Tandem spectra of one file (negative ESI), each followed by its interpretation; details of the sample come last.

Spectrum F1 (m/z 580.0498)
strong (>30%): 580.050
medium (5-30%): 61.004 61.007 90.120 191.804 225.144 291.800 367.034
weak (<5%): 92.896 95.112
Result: Likely inorganic or metal-containing ion. A better scan would help confirm this. Confidence 0.78. Retention 18.1 min.

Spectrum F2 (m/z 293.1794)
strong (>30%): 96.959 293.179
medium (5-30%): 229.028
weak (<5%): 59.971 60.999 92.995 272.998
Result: C14H29O4S-; most likely C14H30O4S as [M-H]-. No structure assigned. Retention 18.1 min.

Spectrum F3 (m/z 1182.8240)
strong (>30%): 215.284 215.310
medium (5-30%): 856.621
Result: Best ion formula, uncertain: C62H108N11O11-. Another ion of the same compound would help confirm this. Some main peaks are unassigned, so the spectrum may be mixed. Retention 18.2 min.

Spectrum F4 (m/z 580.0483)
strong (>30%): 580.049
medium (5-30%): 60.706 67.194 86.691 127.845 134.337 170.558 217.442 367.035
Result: Likely inorganic or metal-containing ion. A better scan would help confirm this. Confidence 0.78. Retention 18.3 min.

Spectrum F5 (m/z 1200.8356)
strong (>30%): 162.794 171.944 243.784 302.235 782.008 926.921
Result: Tentatively CC=CCC(C)C(O)C1C(=O)NC(CC)C(=O)N(C)CC(=O)N(C)C(C(C)CC)C(=O)NC(C(C)C)C(=O)N(C)C(CC(C)C)C(=O)NC(C)C(=O)NC(C)C(=O)N(C)C(CC(C)C)C(=O)N(C)C(CC(C)C)C(=O)N(C)C(C(C)C)C(=O)N1C or a related isomer (C62H111N11O12, [M-H]-). Some main peaks are unassigned, so the spectrum may be mixed. Retention 18.3 min.

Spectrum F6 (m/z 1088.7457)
strong (>30%): 143.118 155.082 [C5H9N5O-•] 186.124 197.128 217.151 256.204 [C13H26N3O2-] 302.195 [C11H24N7O3-] 1088.744 [C55H98N11O11- (precursor)]
medium (5-30%): 200.902 227.200 [C10H23N6-] 255.064 286.189 [C12H24N5O3-] 1070.795
Result: Best ion formula, uncertain: C55H98N11O11-. A better scan would help confirm this. Confidence 0.70. Retention 18.5 min.
Possible structures for C55H99N11O11 [M-H]- (probability): CCC1NC(=O)CN(C)C(=O)C(C(C)C)N(C)C(=O)C(CC(C)C)N(C)C(=O)C(CC(C)C)N(C)C(=O)C(C)NC(=O)C(C)NC(=O)C(CC(C)C)N(C)C(=O)C(C(C)C)NC(=O)C(CC(C)C)N(C)C(=O)CN(C)C1=O, p=10% | something else, p=90%

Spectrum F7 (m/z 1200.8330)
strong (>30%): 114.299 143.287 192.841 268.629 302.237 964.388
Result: Tentatively CC=CCC(C)C(O)C1C(=O)NC(CC)C(=O)N(C)CC(=O)N(C)C(C(C)CC)C(=O)NC(C(C)C)C(=O)N(C)C(CC(C)C)C(=O)NC(C)C(=O)NC(C)C(=O)N(C)C(CC(C)C)C(=O)N(C)C(CC(C)C)C(=O)N(C)C(C(C)C)C(=O)N1C or a related isomer (C62H111N11O12, [M-H]-). Some main peaks are unassigned, so the spectrum may be mixed. Retention 18.5 min.

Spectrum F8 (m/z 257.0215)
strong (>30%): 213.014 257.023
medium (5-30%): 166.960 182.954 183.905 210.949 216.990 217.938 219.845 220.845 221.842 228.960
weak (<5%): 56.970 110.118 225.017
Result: Probably not a sample metabolite as such: nickel adduct ion, NiC6H16N2O3Cl-. Confidence 0.73. Retention 18.6 min.

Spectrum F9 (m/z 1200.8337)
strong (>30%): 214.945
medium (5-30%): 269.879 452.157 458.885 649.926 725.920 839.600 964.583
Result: C62H110N11O12-; most likely C62H111N11O12 as [M-H]-. No structure assigned. Some main peaks are unassigned, so the spectrum may be mixed. Retention 18.7 min.

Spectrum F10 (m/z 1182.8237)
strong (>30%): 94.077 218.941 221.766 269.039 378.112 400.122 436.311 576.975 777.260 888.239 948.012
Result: Best ion formula, uncertain: C62H108N11O11-. Another ion of the same compound would help confirm this. Some main peaks are unassigned, so the spectrum may be mixed. Retention 18.7 min.

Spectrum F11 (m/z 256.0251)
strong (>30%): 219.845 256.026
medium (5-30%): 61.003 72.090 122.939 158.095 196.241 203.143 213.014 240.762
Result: Likely inorganic or metal-containing ion. A better scan would help confirm this. Confidence 0.78. Retention 18.8 min.

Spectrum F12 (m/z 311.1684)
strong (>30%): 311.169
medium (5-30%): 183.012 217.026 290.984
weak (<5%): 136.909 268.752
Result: Best ion formula, uncertain: C17H27O3S-. Retention 18.8 min.

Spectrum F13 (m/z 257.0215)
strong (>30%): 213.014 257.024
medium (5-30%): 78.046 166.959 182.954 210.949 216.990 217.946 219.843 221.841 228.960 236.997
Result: Probably not a sample metabolite as such: nickel adduct ion, NiC6H16N2O3Cl-. Confidence 0.73. Retention 19.0 min.

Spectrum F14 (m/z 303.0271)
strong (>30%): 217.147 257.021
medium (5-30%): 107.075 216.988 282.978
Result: Likely inorganic or metal-containing ion. A better scan would help confirm this. Confidence 0.78. Retention 19.1 min.

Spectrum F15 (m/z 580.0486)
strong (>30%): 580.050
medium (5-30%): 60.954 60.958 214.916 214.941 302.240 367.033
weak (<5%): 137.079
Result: Likely inorganic or metal-containing ion. Confidence 0.80. Retention 19.1 min.

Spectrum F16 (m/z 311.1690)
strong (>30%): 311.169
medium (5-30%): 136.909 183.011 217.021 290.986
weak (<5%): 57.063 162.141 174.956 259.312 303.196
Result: Best ion formula, uncertain: C17H27O3S-. A better scan would help confirm this. Retention 19.2 min.

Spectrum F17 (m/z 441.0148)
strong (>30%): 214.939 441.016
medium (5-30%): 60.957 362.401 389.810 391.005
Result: Likely inorganic or metal-containing ion. Confidence 0.65. Retention 19.3 min.

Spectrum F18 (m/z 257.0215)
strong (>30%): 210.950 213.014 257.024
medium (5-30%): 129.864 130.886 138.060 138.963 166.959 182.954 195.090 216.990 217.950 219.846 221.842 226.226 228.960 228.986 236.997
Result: Probably not a sample metabolite as such: nickel adduct ion, NiC6H16N2O3Cl-. Confidence 0.73. Retention 19.4 min.

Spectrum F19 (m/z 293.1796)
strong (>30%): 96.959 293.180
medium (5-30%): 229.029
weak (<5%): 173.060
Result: Best ion formula, uncertain: C14H29O4S-. Retention 19.4 min.

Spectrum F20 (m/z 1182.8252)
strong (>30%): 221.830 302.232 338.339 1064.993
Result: Best ion formula, uncertain: C62H108N11O11-. Another ion of the same compound would help confirm this. Retention 19.5 min.

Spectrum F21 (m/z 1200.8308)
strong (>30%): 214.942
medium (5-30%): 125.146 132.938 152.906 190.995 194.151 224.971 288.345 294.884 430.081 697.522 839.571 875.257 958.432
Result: Best ion formula, uncertain: C62H110N11O12-. A better scan would help confirm this. Some main peaks are unassigned, so the spectrum may be mixed. Retention 19.5 min.

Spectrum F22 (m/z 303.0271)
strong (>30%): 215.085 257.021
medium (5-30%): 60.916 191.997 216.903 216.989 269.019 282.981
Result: Likely inorganic or metal-containing ion. A better scan would help confirm this. Confidence 0.78. Retention 19.6 min.

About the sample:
Organism or sample type: Mus musculus
Acquired on: Thermo Q Exactive HF-X Orbitrap
Study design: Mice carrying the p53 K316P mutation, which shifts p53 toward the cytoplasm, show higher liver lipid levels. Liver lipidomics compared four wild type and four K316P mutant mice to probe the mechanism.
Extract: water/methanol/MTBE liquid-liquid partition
Strain: C57BL/6J
Method: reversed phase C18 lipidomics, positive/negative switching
Material: liver
Genotype: p53 K316P mutant
Data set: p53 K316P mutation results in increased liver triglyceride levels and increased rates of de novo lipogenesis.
